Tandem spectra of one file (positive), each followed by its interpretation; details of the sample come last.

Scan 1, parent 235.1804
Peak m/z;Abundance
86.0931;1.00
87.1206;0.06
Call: Tentative composition C14H23N2O+. Much of the strong signal is not assigned to this ion. It comes off at 5.2 min. CE 35.

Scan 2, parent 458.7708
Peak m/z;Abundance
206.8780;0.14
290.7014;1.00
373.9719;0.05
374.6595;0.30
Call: Reads as inorganic or metal-containing ion. It comes off at 5.5 min. CE 35.

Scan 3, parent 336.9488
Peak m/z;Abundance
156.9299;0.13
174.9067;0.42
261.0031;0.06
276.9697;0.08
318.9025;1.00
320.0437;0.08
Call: Reads as inorganic or metal-containing ion. It comes off at 5.6 min. CE 35.

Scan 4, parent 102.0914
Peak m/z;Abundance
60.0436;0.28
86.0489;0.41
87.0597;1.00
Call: Tentative composition C5H12NO+. Much of the strong signal is not assigned to this ion. It comes off at 5.9 min. CE 35.

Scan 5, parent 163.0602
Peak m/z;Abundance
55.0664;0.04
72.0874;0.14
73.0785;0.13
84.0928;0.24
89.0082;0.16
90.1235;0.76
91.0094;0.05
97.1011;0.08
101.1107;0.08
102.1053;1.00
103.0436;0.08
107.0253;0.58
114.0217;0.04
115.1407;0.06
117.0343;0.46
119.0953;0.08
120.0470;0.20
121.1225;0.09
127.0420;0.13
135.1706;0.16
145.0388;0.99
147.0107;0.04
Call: Tentative composition C6H11O5+. A better scan would help confirm this. Much of the strong signal is not assigned to this ion. It comes off at 6.9 min. CE 35.

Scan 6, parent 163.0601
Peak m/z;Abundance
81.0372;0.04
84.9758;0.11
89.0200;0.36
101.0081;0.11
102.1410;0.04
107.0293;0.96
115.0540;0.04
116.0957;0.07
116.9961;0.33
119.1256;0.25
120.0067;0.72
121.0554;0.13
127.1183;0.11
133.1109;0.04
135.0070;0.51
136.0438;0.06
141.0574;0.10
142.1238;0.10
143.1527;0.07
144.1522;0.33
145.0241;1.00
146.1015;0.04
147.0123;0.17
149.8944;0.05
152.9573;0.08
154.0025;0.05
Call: Tentative composition C6H11O5+. Another ion of the same compound would help confirm this. Much of the strong signal is not assigned to this ion. It comes off at 8.4 min. CE 35.

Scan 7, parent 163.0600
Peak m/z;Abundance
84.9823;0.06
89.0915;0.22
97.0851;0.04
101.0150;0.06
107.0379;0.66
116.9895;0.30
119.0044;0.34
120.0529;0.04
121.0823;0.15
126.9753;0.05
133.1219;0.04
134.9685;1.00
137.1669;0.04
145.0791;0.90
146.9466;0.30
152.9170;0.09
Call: Tentative composition C6H11O5+. Another ion of the same compound would help confirm this. Much of the strong signal is not assigned to this ion. It comes off at 9.0 min. CE 35.

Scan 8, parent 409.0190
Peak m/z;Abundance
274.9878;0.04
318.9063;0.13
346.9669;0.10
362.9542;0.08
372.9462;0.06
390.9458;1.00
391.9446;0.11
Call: Reads as inorganic or metal-containing ion. It comes off at 9.2 min. CE 35.

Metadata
Listed for the study as a whole: Jatropha curcas, blank sample
MS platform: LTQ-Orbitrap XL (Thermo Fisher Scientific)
Run details: dev stage: stage 3; isolate: KDRI2022_SE15_JC0003; organism: Jatropha curcas
Dataset: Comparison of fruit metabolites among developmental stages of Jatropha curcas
